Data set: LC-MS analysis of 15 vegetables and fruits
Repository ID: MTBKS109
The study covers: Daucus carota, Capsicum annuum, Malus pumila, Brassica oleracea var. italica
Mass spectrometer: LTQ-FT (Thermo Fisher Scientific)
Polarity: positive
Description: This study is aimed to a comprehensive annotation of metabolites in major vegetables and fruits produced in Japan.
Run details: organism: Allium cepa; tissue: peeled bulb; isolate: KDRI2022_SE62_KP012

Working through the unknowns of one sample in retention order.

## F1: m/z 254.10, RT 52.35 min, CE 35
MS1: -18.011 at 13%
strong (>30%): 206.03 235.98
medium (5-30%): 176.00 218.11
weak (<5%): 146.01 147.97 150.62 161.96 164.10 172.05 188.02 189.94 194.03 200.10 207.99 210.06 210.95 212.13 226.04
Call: Best ion formula, uncertain: C12H16NO5+. This spectrum alone may not be enough to confirm it.

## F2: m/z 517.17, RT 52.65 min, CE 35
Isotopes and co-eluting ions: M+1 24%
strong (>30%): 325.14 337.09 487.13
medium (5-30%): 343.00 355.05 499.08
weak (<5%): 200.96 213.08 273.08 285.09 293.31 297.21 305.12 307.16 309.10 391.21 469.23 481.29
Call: Best ion formula, uncertain: C26H29O11+. This spectrum alone may not be enough to confirm it. (p = 0.76)

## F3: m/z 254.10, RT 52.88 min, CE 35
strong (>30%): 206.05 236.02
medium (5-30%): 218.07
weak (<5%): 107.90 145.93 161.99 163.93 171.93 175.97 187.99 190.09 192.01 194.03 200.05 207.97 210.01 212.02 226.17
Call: Best ion formula, uncertain: C12H16NO5+. This spectrum alone may not be enough to confirm it.

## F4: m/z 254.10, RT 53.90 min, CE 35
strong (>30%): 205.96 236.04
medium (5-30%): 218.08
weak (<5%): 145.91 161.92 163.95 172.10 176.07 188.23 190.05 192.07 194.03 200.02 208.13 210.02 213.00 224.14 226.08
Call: Best ion formula, uncertain: C12H16NO5+. This spectrum alone may not be enough to confirm it.

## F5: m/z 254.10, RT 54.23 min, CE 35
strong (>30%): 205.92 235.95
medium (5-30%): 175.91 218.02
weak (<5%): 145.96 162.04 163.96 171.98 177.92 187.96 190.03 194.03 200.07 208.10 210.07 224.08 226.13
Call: Best ion formula, uncertain: C12H16NO5+. This spectrum alone may not be enough to confirm it.

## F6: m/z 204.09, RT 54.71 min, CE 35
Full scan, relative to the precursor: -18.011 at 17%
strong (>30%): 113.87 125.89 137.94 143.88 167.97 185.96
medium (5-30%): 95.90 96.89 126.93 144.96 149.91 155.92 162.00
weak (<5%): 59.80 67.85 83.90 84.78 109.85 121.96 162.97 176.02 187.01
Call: Best ion formula, uncertain: C8H14NO5+. This spectrum alone may not be enough to confirm it.

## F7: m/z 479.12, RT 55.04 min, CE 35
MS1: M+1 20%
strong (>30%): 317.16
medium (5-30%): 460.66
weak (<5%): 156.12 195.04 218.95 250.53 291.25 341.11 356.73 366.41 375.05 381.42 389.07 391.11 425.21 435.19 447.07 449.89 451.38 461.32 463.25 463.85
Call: Best ion formula, uncertain: C22H23O12+. This spectrum alone may not be enough to confirm it.

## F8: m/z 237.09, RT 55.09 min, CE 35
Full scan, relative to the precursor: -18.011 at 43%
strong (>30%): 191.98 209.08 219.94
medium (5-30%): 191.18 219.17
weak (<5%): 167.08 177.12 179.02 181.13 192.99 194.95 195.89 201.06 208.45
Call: Best ion formula, uncertain: C11H13N2O4+. This spectrum alone may not be enough to confirm it.

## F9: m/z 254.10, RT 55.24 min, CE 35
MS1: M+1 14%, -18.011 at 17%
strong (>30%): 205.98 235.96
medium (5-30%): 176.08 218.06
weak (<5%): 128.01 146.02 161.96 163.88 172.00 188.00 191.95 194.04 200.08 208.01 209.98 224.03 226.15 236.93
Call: Best ion formula, uncertain: C12H16NO5+. This spectrum alone may not be enough to confirm it.

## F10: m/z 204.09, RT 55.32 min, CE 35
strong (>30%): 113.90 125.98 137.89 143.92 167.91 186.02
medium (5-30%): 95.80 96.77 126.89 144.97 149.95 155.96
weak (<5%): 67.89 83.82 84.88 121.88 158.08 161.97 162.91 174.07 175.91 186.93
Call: Best ion formula, uncertain: C8H14NO5+. This spectrum alone may not be enough to confirm it.

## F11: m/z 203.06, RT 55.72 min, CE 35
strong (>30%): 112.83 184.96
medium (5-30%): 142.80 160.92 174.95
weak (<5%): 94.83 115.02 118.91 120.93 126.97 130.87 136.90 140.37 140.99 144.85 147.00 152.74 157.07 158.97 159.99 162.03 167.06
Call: Best ion formula, uncertain: C8H11O6+. This spectrum alone may not be enough to confirm it.

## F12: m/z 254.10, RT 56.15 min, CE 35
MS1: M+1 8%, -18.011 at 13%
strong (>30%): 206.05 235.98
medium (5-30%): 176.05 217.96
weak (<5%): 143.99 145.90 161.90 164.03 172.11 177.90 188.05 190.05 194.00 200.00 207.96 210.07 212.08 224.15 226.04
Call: Best ion formula, uncertain: C12H16NO5+. This spectrum alone may not be enough to confirm it.

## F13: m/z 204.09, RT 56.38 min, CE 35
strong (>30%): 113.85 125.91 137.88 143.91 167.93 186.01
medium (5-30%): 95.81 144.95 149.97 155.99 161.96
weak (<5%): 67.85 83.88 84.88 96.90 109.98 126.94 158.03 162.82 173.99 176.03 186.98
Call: Best ion formula, uncertain: C8H14NO5+. This spectrum alone may not be enough to confirm it.

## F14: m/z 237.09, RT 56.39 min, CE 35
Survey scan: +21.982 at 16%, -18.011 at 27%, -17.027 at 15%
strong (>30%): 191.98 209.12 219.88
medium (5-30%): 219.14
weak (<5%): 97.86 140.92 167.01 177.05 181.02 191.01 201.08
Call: Best ion formula, uncertain: C11H13N2O4+. This spectrum alone may not be enough to confirm it.

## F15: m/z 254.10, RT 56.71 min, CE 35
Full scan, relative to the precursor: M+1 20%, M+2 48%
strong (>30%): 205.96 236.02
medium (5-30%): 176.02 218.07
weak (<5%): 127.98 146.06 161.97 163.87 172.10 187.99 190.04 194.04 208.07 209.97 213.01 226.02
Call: Best ion formula, uncertain: C12H16NO5+. This spectrum alone may not be enough to confirm it.

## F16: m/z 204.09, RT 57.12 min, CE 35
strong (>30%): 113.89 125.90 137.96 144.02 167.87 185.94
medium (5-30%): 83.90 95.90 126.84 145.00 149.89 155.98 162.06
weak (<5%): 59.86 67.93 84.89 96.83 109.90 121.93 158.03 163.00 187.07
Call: Best ion formula, uncertain: C8H14NO5+. This spectrum alone may not be enough to confirm it.

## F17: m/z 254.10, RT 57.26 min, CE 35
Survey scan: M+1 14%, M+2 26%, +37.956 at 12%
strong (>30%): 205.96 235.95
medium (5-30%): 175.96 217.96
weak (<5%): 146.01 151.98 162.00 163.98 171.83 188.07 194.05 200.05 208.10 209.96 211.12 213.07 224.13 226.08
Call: Best ion formula, uncertain: C12H16NO5+. This spectrum alone may not be enough to confirm it.

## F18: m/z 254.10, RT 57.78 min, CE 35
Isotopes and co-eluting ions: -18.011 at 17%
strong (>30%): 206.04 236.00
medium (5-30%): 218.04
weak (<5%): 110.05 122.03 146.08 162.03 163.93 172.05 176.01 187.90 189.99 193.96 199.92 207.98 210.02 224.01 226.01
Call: Best ion formula, uncertain: C12H16NO5+. This spectrum alone may not be enough to confirm it.

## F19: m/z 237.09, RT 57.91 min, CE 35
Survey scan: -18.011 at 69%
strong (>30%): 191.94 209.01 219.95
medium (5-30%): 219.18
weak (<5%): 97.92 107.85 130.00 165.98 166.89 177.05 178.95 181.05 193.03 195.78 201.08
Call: Best ion formula, uncertain: C11H13N2O4+. This spectrum alone may not be enough to confirm it.

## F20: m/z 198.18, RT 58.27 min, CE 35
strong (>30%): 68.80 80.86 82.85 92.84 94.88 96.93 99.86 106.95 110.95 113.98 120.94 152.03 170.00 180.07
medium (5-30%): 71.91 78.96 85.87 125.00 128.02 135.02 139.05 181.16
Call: Best ion formula, uncertain: C12H24NO+. This spectrum alone may not be enough to confirm it.

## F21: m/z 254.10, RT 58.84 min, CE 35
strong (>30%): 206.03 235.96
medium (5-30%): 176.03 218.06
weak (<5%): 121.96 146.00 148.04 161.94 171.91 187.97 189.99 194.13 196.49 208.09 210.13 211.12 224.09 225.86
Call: Best ion formula, uncertain: C12H16NO5+. This spectrum alone may not be enough to confirm it.

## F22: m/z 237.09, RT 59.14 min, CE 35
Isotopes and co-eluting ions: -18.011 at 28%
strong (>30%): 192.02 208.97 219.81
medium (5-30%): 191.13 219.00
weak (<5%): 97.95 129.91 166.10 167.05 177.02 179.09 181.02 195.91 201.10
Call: Best ion formula, uncertain: C11H13N2O4+. This spectrum alone may not be enough to confirm it.
